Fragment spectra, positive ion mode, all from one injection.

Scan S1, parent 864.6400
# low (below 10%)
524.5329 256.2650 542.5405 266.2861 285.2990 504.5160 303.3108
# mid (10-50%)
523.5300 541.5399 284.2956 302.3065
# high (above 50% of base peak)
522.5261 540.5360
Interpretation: Tentatively the lipid Hex2Cer 34:0;O2 (C46H89NO13, [M+H]+). (p = 0.63). Retention 616 s.
Fragment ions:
- 540.5360 = C34H70NO3+
- 522.5261 = C34H68NO2+
- 504.5160 = C34H66NO+
- 302.3065 = C18H40NO2+
- 284.2956 = C18H38NO+
- 266.2861 = C18H36N+
- 256.2650 = C16H34NO+

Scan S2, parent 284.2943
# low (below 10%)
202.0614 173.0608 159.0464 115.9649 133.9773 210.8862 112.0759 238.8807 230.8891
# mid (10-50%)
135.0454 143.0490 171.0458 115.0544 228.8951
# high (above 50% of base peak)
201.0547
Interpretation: Best ion formula, uncertain: C18H38NO+. May be an in-source fragment. Some main peaks are unassigned, so the spectrum may be mixed. Retention 616 s.

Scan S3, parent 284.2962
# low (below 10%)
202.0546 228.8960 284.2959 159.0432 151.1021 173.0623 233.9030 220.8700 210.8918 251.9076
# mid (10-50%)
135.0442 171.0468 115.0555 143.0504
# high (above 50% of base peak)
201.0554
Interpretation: Best ion formula, uncertain: C18H38NO+. May be an in-source fragment. Some main peaks are unassigned, so the spectrum may be mixed. Retention 617 s.

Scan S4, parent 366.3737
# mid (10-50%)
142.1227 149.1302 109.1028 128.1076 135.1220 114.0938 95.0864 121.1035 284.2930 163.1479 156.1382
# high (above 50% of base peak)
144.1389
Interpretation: Likely the lipid FA 24:1 amide (C24H47NO, [M+H]+). A better scan would help confirm this. (p = 0.75). Retention 620 s.
Fragment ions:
- 156.1382 = C9H18NO+
- 144.1389 = C8H18NO+
- 142.1227 = C8H16NO+
- 128.1076 = C7H14NO+
- 95.0864 = C7H11+

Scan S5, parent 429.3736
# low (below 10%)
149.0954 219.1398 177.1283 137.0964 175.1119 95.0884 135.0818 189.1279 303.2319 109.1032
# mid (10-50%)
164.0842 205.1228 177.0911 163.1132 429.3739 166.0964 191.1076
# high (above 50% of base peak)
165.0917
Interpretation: C29H49O2+; most likely C29H48O2 as [M+H]+. No structure assigned. Likely class: Prenol lipids. (p = 0.74). Retention 625 s.
Fragment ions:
- 429.3739 = C29H49O2+ (precursor)
- 219.1398 = C14H19O2+
- 205.1228 = C13H17O2+
- 191.1076 = C12H15O2+
- 177.1283 = C12H17O+
- 177.0911 = C11H13O2+
- 165.0917 = C10H13O2+
- 164.0842 = C10H12O2+•
- 163.1132 = C11H15O+
- 137.0964 = C9H13O+
Chance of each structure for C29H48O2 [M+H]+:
- C=C(C)CCCC(C)CCCC(C)CCCC1(C)CCc2c(C)c(O)c(C)c(C)c2O1: 0.30
- C=C(C)C(CCC(C)CCCC(C)C)CCC1(C)CCc2c(C)c(O)c(C)c(C)c2O1: 0.03
- not listed: 0.67

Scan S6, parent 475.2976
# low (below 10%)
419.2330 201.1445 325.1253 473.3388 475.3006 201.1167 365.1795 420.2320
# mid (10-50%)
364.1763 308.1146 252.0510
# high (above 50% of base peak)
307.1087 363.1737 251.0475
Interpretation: The ion is C28H44O4P+. A better scan would help confirm this. (p = 0.98). Retention 627 s.
Fragment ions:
- 475.3006 = C28H44O4P+ (precursor)
- 363.1737 = C20H28O4P+
- 251.0475 = C12H12O4P+

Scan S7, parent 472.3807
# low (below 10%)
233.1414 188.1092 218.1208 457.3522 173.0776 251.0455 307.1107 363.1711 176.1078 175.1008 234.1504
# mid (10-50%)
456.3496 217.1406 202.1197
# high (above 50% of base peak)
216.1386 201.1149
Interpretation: Best ion formula, uncertain: C30H50NO3+. (p = 0.71). Retention 630 s.
Fragment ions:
- 456.3496 = C29H46NO3+ (loss of CH4)
- 216.1386 = C14H18NO+
- 201.1149 = C13H15NO+•

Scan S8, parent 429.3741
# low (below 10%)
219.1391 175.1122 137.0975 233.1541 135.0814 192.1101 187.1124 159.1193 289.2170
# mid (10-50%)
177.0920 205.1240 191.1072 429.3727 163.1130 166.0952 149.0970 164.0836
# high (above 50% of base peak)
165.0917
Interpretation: C29H49O2+; most likely C29H48O2 as [M+H]+. No structure assigned. (p = 0.74). Retention 638 s.
Fragment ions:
- 429.3727 = C29H49O2+ (precursor)
- 233.1541 = C15H21O2+
- 219.1391 = C14H19O2+
- 205.1240 = C13H17O2+
- 191.1072 = C12H15O2+
- 177.0920 = C11H13O2+
- 175.1122 = C12H15O+
- 165.0917 = C10H13O2+
- 164.0836 = C10H12O2+•
- 163.1130 = C11H15O+
- 149.0970 = C10H13O+
- 137.0975 = C9H13O+
- 135.0814 = C9H11O+
Chance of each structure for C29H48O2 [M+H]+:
- C=C(C)CCCC(C)CCCC(C)CCCC1(C)CCc2c(C)c(O)c(C)c(C)c2O1: 0.30
- C=C(C)C(CCC(C)CCCC(C)C)CCC1(C)CCc2c(C)c(O)c(C)c(C)c2O1: 0.03
- not listed: 0.67

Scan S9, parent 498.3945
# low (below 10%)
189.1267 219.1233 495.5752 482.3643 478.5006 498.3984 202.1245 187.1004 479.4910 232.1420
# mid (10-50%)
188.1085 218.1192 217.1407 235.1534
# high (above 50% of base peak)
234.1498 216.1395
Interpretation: Best ion formula, uncertain: C32H52NO3+. (p = 0.59). Retention 645 s.
Fragment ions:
- 498.3984 = C32H52NO3+ (precursor)
- 482.3643 = C31H48NO3+ (loss of CH4)
- 234.1498 = C14H20NO2+
- 218.1192 = C13H16NO2+
- 216.1395 = C14H18NO+
- 188.1085 = C12H14NO+

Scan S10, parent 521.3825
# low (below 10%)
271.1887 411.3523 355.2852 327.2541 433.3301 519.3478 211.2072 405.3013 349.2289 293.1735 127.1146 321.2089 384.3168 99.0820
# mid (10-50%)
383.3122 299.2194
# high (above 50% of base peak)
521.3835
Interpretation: The ion is C29H54NaO6+. Likely class: Glycerolipids. (p = 0.99). Retention 647 s.
Fragment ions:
- 521.3835 = C29H54NaO6+ (precursor)
- 433.3301 = C25H46NaO4+ (loss of C4H8O2)
- 405.3013 = C23H42NaO4+
- 299.2194 = C15H32NaO4+
- 293.1735 = C15H26NaO4+
- 271.1887 = C13H28NaO4+
- 211.2072 = C14H27O+

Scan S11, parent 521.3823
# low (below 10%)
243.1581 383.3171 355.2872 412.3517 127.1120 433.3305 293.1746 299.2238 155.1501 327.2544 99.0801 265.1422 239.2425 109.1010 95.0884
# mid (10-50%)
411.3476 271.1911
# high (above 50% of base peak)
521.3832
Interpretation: C29H54NaO6+; most likely C29H54O6 as [M+Na]+. No structure assigned. Likely class: Glycerolipids. (p = 0.94). Retention 650 s.
Fragment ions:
- 521.3832 = C29H54NaO6+ (precursor)
- 433.3305 = C25H46NaO4+ (loss of C4H8O2)
- 355.2872 = C21H39O4+
- 327.2544 = C19H35O4+
- 299.2238 = C17H31O4+
- 293.1746 = C15H26NaO4+
- 271.1911 = C15H27O4+
- 265.1422 = C13H22NaO4+
- 243.1581 = C11H24NaO4+
- 127.1120 = C8H15O+
- 109.1010 = C8H13+
- 99.0801 = C6H11O+

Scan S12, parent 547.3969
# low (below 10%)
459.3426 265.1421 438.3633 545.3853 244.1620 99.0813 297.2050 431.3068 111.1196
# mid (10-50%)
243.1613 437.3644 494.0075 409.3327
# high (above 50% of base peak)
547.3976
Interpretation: Best ion formula, uncertain: C31H56NaO6+. Retention 655 s.
Fragment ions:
- 547.3976 = C31H56NaO6+ (precursor)
- 297.2050 = C15H30NaO4+
- 265.1421 = C13H22NaO4+
- 243.1613 = C13H23O4+
- 99.0813 = C6H11O+

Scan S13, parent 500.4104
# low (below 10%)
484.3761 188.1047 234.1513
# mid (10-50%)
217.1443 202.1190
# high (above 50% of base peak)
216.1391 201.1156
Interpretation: Best ion formula, uncertain: C32H54NO3+. A better scan would help confirm this. (p = 0.69). Retention 659 s.
Fragment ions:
- 234.1513 = C14H20NO2+
- 216.1391 = C14H18NO+
- 201.1156 = C13H15NO+•

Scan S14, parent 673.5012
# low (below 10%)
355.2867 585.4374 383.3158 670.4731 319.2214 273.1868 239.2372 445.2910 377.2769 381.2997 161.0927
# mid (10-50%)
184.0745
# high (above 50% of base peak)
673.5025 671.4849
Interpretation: Best ion formula, uncertain: C39H70NaO7+. A better scan would help confirm this. Retention 663 s.

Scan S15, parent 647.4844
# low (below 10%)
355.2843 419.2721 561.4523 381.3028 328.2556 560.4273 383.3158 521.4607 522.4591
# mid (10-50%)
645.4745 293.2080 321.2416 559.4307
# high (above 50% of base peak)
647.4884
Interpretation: Best ion formula, uncertain: C37H68NaO7+. Retention 667 s.

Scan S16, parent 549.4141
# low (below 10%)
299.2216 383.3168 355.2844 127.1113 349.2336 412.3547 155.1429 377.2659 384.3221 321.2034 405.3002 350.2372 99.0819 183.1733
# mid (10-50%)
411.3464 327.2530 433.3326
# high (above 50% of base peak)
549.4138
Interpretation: C31H58NaO6+; most likely C31H58O6 as [M+Na]+. No structure assigned. Likely class: Glycerolipids. A better scan would help confirm this. (p = 0.93). Retention 671 s.
Fragment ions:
- 549.4138 = C31H58NaO6+ (precursor)
- 433.3326 = C25H46NaO4+
- 411.3464 = C23H48NaO4+
- 405.3002 = C23H42NaO4+
- 327.2530 = C17H36NaO4+
- 299.2216 = C15H32NaO4+
- 155.1429 = C10H19O+
- 99.0819 = C6H11O+

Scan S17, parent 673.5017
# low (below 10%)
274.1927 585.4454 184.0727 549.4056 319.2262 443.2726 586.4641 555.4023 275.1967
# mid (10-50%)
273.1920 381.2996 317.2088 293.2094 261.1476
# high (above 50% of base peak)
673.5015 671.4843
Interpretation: Best ion formula, uncertain: C39H70NaO7+. A better scan would help confirm this. Retention 672 s.

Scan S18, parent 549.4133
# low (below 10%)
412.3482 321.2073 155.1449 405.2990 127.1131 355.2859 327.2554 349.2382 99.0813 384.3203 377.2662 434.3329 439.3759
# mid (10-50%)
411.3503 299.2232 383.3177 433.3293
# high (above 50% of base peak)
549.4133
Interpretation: Best ion formula, uncertain: C31H58NaO6+. Retention 673 s.
Fragment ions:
- 549.4133 = C31H58NaO6+ (precursor)
- 439.3759 = C25H52NaO4+
- 433.3293 = C25H46NaO4+
- 411.3503 = C25H47O4+
- 405.2990 = C23H42NaO4+
- 383.3177 = C23H43O4+
- 355.2859 = C21H39O4+
- 349.2382 = C19H34NaO4+
- 327.2554 = C19H35O4+
- 299.2232 = C17H31O4+
- 155.1449 = C10H19O+
- 127.1131 = C8H15O+
- 99.0813 = C6H11O+

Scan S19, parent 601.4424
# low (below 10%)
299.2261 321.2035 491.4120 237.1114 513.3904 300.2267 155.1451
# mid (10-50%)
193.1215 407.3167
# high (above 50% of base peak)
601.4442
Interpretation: C35H62NaO6+; most likely C35H62O6 as [M+Na]+. No structure assigned. A better scan would help confirm this. (p = 0.78). Retention 681 s.
Fragment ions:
- 601.4442 = C35H62NaO6+ (precursor)
- 237.1114 = C11H18NaO4+
- 193.1215 = C10H18NaO2+

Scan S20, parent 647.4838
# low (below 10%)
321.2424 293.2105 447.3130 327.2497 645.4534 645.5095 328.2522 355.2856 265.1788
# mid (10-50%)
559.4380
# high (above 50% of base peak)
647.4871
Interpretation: Best ion formula, uncertain: C37H68NaO7+. Retention 682 s.
Fragment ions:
- 647.4871 = C37H68NaO7+ (precursor)
- 321.2424 = C18H34NaO3+
- 293.2105 = C16H30NaO3+
- 265.1788 = C14H26NaO3+

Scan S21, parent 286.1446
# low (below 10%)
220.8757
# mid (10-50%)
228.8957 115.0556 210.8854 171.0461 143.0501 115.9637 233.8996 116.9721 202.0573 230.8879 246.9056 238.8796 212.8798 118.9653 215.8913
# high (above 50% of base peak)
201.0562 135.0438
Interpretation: The ion is C17H20NO3+. A better scan would help confirm this. Some main peaks are unassigned, so the spectrum may be mixed. Retention 686 s.

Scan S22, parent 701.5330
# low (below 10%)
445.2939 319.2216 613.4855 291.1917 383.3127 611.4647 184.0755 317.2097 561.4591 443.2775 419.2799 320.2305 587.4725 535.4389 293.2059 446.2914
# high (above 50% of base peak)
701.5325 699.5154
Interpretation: Best ion formula, uncertain: C41H74NaO7+. A better scan would help confirm this. Retention 688 s.

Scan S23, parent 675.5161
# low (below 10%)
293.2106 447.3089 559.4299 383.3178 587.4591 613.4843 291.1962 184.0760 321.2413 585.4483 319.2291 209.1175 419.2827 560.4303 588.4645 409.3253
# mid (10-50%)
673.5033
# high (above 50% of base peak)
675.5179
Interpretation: Best ion formula, uncertain: C39H72NaO7+. A better scan would help confirm this. Retention 693 s.

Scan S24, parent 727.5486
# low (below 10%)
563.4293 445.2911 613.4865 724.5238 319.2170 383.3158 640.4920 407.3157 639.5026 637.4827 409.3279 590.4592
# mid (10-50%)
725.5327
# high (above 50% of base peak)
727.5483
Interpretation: Candidate ion formulas, none certain: C40H75N2O9+ (score 0.29, explains 95%). Retention 693 s.

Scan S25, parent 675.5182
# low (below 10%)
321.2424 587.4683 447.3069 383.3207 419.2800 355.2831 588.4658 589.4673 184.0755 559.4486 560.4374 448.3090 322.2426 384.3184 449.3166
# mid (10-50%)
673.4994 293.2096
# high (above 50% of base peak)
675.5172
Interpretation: Best ion formula, uncertain: C39H72NaO7+. A better scan would help confirm this. Retention 694 s.

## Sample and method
Source given for the study: food metagenome
MS platform: maXis
Preparation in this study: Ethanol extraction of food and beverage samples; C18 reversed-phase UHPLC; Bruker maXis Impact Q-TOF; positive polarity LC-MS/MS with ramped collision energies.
Material: food and beverage
Method: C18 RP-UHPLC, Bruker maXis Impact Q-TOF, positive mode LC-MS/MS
Extract: ethanol
Project: Global Foodomics dataset 3500
